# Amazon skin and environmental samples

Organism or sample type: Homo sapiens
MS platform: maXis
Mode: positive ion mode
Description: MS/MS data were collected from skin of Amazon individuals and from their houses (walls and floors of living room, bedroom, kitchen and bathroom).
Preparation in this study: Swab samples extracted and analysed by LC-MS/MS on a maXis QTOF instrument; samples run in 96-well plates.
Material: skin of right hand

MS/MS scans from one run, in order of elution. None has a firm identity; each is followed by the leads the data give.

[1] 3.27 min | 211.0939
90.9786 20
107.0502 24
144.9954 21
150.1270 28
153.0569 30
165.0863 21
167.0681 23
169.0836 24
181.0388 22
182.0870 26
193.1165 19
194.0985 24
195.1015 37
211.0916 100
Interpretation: Losses from the precursor: C2H2O to 169.0836. No formula scored well. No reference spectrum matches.

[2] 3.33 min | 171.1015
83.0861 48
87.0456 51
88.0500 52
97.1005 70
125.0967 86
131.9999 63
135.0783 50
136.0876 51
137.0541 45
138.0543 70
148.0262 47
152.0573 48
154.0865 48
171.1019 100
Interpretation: C9H15O3+; most likely C9H14O3 as [M+H]+. No structure assigned. Some main peaks are unassigned, so the spectrum may be mixed.

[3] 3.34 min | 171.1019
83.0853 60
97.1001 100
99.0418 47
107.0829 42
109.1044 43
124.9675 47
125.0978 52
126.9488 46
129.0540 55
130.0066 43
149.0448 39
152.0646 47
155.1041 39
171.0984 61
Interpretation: Losses from the precursor: C3H6 to 129.0540, C2H2O3 to 97.1001. Fragments with one fitting formula: 83.0853 C6H11+. No formula scored well. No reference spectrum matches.

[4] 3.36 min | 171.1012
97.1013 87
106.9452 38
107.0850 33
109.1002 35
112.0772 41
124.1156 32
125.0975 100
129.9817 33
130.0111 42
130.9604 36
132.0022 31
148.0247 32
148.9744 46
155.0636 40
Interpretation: C9H15O3+; most likely C9H14O3 as [M+H]+. No structure assigned. Some main peaks are unassigned, so the spectrum may be mixed.

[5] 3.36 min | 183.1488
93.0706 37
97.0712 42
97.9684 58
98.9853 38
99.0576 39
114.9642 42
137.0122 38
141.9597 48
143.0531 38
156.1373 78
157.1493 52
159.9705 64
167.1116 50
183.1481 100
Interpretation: Ion formula C10H19N2O+; adduct and structure open. This scan alone may not settle the call. Some main peaks are unassigned, so the spectrum may be mixed.

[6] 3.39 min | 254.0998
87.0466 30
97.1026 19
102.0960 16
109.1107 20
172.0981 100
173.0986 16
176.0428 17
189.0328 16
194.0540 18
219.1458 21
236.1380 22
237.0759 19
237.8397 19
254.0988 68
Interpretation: Best ion formula, uncertain: C10H17NNaO5+. This ion alone may not settle the call.

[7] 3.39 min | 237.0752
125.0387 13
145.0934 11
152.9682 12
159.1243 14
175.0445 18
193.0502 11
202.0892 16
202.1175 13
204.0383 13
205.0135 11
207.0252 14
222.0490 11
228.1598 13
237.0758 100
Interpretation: Best ion formula, uncertain: C12H13O5+. This scan alone may not settle the call. Some main peaks are unassigned, so the spectrum may be mixed.

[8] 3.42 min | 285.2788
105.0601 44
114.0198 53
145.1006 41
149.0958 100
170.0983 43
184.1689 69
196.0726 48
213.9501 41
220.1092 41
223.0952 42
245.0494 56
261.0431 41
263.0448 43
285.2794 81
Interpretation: Best ion formula, uncertain: C18H37O2+. Some main peaks are unassigned, so the spectrum may be mixed.

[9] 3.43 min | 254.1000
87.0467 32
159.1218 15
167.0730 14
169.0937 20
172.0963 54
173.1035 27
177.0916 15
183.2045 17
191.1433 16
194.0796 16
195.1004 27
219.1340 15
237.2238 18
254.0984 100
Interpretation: Best ion formula, uncertain: C10H17NNaO5+. This ion alone may not settle the call.

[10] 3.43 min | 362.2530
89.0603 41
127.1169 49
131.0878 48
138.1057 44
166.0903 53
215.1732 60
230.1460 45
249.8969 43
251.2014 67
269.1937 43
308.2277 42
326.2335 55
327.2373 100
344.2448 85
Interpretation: Best ion formula, uncertain: C18H36NO6+. This scan alone may not settle the call. Some main peaks are unassigned, so the spectrum may be mixed.

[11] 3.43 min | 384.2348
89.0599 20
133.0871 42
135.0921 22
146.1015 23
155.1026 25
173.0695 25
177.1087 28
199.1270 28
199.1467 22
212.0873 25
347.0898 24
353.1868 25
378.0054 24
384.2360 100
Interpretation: Best ion formula, uncertain: C18H35NNaO6+. This ion alone may not settle the call.

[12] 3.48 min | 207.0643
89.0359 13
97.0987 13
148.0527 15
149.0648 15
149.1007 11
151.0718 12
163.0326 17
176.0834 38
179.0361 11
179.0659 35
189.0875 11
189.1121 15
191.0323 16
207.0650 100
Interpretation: Ion formula C11H11O4+; adduct and structure open. This scan alone may not settle the call.

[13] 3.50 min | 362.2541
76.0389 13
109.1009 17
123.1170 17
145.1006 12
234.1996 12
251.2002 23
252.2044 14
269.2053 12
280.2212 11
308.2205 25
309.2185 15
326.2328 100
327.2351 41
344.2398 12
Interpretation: Best ion formula, uncertain: C18H36NO6+. Confidence 0.84.
Annotated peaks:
326.2328: C18H32NO4+ loss of 2 H2O
308.2205: C18H30NO3+ loss of 3 H2O
251.2002: C16H27O2+
145.1006: C11H13+
123.1170: C9H15+
109.1009: C8H13+
76.0389: C2H6NO2+

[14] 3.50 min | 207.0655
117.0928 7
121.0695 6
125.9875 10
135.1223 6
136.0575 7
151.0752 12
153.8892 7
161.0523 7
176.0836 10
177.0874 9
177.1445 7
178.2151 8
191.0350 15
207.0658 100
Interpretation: C11H11O4+; most likely C11H10O4 as [M+H]+. No structure assigned.

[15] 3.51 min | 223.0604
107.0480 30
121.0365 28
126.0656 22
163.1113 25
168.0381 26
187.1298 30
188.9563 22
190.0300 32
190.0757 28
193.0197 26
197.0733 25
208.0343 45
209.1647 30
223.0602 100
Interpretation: Ion formula C11H11O5+; adduct and structure open. This scan alone may not settle the call. Some main peaks are unassigned, so the spectrum may be mixed.

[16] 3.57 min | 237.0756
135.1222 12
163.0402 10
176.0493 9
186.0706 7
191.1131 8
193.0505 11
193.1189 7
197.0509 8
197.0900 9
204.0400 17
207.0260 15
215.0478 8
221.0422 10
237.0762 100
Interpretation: Best ion formula, uncertain: C12H13O5+. This scan alone may not settle the call.

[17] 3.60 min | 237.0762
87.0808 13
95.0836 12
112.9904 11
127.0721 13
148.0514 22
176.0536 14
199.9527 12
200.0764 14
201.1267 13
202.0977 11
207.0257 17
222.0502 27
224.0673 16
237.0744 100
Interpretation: C12H13O5+; most likely C12H12O5 as [M+H]+. No structure assigned.

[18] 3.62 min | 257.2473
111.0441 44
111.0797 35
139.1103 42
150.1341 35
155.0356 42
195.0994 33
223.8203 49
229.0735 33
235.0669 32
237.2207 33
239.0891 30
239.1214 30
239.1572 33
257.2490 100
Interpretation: Best ion formula, uncertain: C16H33O2+. Some main peaks are unassigned, so the spectrum may be mixed.

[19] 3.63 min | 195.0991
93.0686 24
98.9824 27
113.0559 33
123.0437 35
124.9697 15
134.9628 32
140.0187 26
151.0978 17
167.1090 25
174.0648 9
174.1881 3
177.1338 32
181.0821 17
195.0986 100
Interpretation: Best ion formula, uncertain: C9H16NaO3+. This scan alone may not settle the call.

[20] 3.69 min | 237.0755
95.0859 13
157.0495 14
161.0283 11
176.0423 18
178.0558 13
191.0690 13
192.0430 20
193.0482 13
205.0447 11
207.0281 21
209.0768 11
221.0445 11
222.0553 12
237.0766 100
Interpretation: Ion formula C12H13O5+; adduct and structure open.

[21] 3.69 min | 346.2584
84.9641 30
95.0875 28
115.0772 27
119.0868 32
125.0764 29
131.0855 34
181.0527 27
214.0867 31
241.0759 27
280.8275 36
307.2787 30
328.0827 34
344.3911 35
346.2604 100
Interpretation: Best ion formula, uncertain: C18H36NO5+. This scan alone may not settle the call. Some main peaks are unassigned, so the spectrum may be mixed.

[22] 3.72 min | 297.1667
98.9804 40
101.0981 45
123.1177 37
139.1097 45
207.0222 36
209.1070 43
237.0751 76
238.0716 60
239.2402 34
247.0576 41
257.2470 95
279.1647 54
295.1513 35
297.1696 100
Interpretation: Fragments with one fitting formula: 123.1177 C9H15+. No formula scored well. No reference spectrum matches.

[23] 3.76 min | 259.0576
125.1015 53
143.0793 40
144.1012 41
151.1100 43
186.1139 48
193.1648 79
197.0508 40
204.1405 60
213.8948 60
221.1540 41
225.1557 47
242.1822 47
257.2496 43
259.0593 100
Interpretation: Ion formula C12H12NaO5+; adduct and structure open. This ion alone may not settle the call. Some main peaks are unassigned, so the spectrum may be mixed.

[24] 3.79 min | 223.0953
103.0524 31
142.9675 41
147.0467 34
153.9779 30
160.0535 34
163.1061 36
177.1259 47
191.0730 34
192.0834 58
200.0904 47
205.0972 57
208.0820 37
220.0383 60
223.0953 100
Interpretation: Best ion formula, uncertain: C12H15O4+. This scan alone may not settle the call. Some main peaks are unassigned, so the spectrum may be mixed.

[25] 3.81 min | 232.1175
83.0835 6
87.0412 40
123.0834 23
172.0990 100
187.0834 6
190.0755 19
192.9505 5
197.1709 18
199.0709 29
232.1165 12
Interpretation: Best ion formula, uncertain: C10H18NO5+. This scan alone may not settle the call. Some main peaks are unassigned, so the spectrum may be mixed.

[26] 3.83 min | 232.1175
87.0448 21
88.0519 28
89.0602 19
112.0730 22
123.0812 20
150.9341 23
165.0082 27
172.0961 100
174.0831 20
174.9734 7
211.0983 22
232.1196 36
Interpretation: Best ion formula, uncertain: C10H18NO5+. This scan alone may not settle the call. Confidence 0.69.
Annotated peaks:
232.1196: precursor
172.0961: C8H14NO3+ loss of C2H4O2
123.0812: C8H11O+
89.0602: C4H9O2+
87.0448: C4H7O2+

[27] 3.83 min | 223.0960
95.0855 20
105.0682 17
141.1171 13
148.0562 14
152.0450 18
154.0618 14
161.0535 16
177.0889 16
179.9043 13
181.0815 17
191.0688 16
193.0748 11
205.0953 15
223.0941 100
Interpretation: Losses from the precursor: CH4O to 191.0688. Fragments with one fitting formula: 152.0450 C6H6N3O2+, 95.0855 C7H11+. No formula scored well. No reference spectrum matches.

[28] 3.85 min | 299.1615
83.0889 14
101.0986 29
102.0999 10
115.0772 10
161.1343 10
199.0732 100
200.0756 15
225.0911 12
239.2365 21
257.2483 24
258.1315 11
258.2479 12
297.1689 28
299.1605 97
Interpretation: Best ion formula, uncertain: C12H28O6P+. This scan alone may not settle the call.

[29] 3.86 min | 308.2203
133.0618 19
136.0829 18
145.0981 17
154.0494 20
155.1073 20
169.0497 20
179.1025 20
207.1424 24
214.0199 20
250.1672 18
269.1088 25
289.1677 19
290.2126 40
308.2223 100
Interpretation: Best ion formula, uncertain: C18H30NO3+. This scan alone may not settle the call.
